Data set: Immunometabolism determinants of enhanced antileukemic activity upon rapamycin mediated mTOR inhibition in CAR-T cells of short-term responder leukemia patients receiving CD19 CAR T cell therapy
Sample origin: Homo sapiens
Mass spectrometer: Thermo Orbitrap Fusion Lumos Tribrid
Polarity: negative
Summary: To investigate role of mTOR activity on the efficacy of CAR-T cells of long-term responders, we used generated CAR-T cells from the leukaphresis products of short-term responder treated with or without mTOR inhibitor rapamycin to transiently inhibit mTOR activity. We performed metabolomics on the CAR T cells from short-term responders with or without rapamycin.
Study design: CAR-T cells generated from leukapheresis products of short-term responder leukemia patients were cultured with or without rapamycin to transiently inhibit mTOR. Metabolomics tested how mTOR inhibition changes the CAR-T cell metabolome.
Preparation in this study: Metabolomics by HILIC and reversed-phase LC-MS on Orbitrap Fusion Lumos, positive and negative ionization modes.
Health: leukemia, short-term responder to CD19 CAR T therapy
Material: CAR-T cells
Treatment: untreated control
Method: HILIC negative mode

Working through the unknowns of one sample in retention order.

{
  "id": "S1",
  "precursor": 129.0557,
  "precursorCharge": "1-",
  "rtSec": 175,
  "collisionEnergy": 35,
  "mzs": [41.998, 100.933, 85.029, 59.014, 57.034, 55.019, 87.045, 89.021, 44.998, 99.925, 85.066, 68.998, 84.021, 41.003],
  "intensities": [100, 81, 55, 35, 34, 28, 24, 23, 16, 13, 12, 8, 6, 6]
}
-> Ion formula C6H9O3-; adduct and structure open. Some main peaks are unassigned, so the spectrum may be mixed.

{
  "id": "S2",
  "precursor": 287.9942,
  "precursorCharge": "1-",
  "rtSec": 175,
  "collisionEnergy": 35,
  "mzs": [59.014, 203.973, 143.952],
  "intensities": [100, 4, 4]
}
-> Low-mass fragments fit 59.014 C2H3O2-. Candidate ion formulas, none certain: C8H8N3O5P2- (100% of fragment height).

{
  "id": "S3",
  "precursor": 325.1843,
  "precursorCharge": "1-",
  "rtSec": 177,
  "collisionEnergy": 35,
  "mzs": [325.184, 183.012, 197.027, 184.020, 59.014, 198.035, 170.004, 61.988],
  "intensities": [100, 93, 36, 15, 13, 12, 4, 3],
  "annotation": ["C18H29O3S- (precursor)", "C8H7O3S-", "C9H9O3S-", "C8H8O3S-•", "C2H3O2-", "C9H10O3S-•", "", ""]
}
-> Tentatively 4-dodecan-6-ylbenzenesulfonic acid, CCCCCCC(CCCCC)c1ccc(S(=O)(=O)O)cc1 or a related isomer (C18H30O3S, [M-H]-).
Ranked candidates for C18H30O3S [M-H]-: 4-dodecan-3-ylbenzenesulfonic acid, CCCCCCCCCC(CC)c1ccc(S(=O)(=O)O)cc1 30%; 4-dodecan-2-ylbenzenesulfonic acid, CCCCCCCCCCC(C)c1ccc(S(=O)(=O)O)cc1 9%; 4-dodecan-6-ylbenzenesulfonic acid, CCCCCCC(CCCCC)c1ccc(S(=O)(=O)O)cc1 3%; 4-(4,6,8-trimethylnonan-3-yl)benzenesulfonic acid, CCC(c1ccc(S(=O)(=O)O)cc1)C(C)CC(C)CC(C)C 3%; not listed 55%

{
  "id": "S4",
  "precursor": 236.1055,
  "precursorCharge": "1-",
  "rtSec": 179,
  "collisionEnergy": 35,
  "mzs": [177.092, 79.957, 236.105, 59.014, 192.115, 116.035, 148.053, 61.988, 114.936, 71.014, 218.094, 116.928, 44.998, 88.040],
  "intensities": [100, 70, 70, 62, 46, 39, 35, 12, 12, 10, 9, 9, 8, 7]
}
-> Losses from the precursor: CO2 to 192.115. Low-mass fragments fit 116.035 C4H6NO3-, 88.040 C3H6NO2-, 71.014 C3H3O2-, 59.014 C2H3O2-.

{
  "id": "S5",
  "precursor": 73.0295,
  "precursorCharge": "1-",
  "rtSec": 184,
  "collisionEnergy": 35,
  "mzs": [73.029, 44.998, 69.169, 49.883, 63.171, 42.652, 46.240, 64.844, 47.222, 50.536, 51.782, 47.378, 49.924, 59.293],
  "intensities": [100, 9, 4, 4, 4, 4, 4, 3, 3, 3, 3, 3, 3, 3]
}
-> Ion formula C3H5O2-; adduct and structure open. A better scan would help confirm this.

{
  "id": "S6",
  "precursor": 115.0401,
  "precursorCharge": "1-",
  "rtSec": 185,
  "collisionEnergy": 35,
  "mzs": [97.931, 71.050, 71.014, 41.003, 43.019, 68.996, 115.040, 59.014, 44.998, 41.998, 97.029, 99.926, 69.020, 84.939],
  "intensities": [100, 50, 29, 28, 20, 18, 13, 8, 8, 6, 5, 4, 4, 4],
  "annotation": ["", "C4H7O-", "C3H3O2-", "C2HO-", "C2H3O-", "", "C5H7O3- (precursor)", "C2H3O2-", "CHO2-", "", "C5H5O2-", "", "", ""]
}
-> Ion formula C5H7O3-; adduct and structure open. The spectrum may be mixed.

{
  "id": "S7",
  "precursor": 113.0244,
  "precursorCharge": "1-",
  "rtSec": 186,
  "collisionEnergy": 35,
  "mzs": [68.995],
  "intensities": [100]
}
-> Ion C5H5O3-, likely [M-H]- of C5H6O3; structure open. Some main peaks are unassigned, so the spectrum may be mixed. The spectrum may be mixed.

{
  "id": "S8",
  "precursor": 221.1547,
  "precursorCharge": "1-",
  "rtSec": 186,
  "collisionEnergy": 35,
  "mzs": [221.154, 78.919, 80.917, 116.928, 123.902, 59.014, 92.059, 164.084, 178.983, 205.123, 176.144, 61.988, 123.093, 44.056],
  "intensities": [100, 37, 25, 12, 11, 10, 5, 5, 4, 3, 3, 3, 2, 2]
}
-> Ion C14H21O2-, likely [M-H]- of C14H22O2; structure open.

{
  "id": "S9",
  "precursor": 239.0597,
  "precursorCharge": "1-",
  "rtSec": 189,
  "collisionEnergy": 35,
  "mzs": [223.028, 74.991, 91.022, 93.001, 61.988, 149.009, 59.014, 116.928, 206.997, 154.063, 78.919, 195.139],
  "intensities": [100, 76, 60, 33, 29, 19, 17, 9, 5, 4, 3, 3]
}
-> Losses from the precursor: C6H10O4 to 93.001. Low-mass fragments fit 59.014 C2H3O2-. Candidate ion formulas, none certain: C8H15O6S- (63% of fragment height).

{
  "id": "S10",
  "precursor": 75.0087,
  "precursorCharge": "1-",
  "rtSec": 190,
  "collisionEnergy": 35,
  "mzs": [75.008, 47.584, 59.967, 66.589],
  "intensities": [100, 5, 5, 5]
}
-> Ion formula C2H3O3-; adduct and structure open. A better scan would help confirm this.

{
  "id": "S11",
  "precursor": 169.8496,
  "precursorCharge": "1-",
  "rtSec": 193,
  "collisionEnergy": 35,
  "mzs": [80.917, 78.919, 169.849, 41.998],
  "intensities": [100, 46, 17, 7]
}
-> Likely inorganic or metal-containing ion.

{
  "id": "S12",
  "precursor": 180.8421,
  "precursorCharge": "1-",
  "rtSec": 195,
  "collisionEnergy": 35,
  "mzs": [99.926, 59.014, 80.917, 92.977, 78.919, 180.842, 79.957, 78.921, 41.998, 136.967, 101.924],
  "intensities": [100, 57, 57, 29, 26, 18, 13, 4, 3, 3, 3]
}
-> Likely inorganic or metal-containing ion.

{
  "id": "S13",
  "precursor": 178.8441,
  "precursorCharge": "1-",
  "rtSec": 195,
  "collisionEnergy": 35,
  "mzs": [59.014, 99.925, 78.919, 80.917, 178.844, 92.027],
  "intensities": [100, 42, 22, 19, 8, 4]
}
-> Likely inorganic or metal-containing ion. The spectrum may be mixed.

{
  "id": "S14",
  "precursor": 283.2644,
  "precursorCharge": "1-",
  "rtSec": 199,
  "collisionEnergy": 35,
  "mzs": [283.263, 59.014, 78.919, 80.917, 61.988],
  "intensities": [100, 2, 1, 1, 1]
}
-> Ion formula C18H35O2-; adduct and structure open.

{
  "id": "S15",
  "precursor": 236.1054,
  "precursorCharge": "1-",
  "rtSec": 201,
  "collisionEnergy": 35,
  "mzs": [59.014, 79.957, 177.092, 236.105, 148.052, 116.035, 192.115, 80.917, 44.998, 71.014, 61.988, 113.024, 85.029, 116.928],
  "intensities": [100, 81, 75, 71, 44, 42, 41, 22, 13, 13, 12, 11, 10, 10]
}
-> Losses from the precursor: CO2 to 192.115. Low-mass fragments fit 116.035 C4H6NO3-, 113.024 C5H5O3-, 85.029 C4H5O2-, 71.014 C3H3O2-, 59.014 C2H3O2-.

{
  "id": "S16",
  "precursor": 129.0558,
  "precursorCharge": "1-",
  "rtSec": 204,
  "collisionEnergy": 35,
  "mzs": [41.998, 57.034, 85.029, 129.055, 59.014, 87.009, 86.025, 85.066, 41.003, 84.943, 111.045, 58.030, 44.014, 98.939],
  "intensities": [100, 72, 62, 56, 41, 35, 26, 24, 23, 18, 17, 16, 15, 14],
  "annotation": ["", "C3H5O-", "C4H5O2-", "C6H9O3- (precursor)", "C2H3O2-", "C3H3O3-", "", "C5H9O-", "C2HO-", "", "C6H7O2-", "", "", ""]
}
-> Ion formula C6H9O3-; adduct and structure open.

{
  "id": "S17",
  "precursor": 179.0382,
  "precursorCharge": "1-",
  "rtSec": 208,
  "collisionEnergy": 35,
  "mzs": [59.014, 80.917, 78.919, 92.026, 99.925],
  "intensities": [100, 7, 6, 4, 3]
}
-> Low-mass fragments fit 59.014 C2H3O2-. Candidate ion formulas, none certain: C6H11O4S- (66% of fragment height). The first would be C6H12O4S as [M-H]-.

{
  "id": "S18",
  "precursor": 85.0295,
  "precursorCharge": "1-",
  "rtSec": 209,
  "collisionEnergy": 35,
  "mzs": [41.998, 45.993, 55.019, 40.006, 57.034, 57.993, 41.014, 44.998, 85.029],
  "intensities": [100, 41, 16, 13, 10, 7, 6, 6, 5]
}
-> Ion C4H5O2-, likely [M-H]- of C4H6O2; structure open. Some main peaks are unassigned, so the spectrum may be mixed. The spectrum may be mixed.

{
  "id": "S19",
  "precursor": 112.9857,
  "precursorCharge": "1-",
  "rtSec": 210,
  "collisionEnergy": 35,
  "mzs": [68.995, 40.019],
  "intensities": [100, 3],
  "annotation": ["CF3-", ""]
}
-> Tentatively Trifluoroacetic acid, O=C(O)C(F)(F)F (C2HF3O2, [M-H]-).
Ranked candidates for C2HF3O2 [M-H]-: Trifluoroacetic acid, O=C(O)C(F)(F)F 62%; not listed 38%

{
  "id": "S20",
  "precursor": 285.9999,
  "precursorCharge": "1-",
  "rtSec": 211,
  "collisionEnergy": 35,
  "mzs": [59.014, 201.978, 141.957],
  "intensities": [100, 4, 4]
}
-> Low-mass fragments fit 59.014 C2H3O2-. Candidate ion formulas, none certain: C6H10ClN3O6P- (79% of fragment height).

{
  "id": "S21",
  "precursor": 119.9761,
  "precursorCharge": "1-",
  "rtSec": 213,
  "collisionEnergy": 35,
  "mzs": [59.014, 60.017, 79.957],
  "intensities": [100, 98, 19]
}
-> Best ion formula, uncertain: C2H2NO3S-. Some main peaks are unassigned, so the spectrum may be mixed.

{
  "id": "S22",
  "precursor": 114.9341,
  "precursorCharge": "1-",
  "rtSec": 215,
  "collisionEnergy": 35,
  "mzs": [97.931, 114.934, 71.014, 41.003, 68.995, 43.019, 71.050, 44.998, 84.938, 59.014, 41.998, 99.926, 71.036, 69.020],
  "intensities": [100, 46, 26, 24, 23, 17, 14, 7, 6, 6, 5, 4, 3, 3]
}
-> No confident match or formula. The spectrum may be mixed.

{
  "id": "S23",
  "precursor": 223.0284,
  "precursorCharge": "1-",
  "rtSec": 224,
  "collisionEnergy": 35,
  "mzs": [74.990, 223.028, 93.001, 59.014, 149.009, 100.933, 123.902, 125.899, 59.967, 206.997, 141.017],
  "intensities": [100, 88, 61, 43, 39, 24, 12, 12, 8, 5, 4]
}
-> Candidate ion formulas, none certain: C7H11O6S- (50% of fragment height). The first would be C7H12O6S as [M-H]-. Assuming C7H11O6S-: fragments: 206.997 C6H7O6S-, 149.009 C4H5O6-, 93.001 C2H5O2S-, 74.990 C2H3OS-, 59.014 C2H3O2-.

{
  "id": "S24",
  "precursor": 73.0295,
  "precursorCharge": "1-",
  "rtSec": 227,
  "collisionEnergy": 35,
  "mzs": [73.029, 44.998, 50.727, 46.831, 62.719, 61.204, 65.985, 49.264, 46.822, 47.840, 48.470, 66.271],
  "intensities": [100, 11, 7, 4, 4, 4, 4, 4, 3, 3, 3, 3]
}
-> Ion formula C3H5O2-; adduct and structure open.

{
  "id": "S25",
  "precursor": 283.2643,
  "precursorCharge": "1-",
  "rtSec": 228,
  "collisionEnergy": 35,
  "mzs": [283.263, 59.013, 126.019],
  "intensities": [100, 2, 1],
  "annotation": ["C18H35O2- (precursor)", "C2H3O2-", ""]
}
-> Ion formula C18H35O2-; adduct and structure open. A better scan would help confirm this.
Ranked candidates for C18H36O2 [M-H]-: Palmityl acetate, CCCCCCCCCCCCCCCCOC(C)=O 31%; not listed 69%

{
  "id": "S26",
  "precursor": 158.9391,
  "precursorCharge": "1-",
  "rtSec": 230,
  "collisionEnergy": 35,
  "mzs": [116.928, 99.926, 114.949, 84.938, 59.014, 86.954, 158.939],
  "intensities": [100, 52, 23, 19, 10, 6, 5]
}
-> Likely inorganic or metal-containing ion.

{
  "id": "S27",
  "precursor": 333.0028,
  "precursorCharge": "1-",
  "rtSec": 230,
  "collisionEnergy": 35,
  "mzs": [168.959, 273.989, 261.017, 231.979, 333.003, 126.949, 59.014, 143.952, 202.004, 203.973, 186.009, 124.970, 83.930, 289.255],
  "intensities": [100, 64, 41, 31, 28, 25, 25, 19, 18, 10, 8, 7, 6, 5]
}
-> Likely metal adduct ion.

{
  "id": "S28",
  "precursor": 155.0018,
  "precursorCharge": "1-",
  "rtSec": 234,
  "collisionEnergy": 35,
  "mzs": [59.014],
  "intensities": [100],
  "annotation": ["C2H3O2-"]
}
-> Best ion formula, uncertain: C3H7O5S-. The call may need more than this one scan.
Ranked candidates for C3H8O5S [M-H]-: LLQ, O=S(=O)(O)CC(O)CO 45%; 2,2-dihydroxypropane-1-sulfonic acid, CC(O)(O)CS(=O)(=O)O 3%; not listed 52%

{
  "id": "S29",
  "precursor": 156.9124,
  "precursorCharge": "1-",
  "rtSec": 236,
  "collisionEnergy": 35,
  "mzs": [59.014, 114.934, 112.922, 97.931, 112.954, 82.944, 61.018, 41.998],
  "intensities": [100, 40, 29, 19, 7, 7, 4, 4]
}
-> Unknown. The spectrum may be mixed.
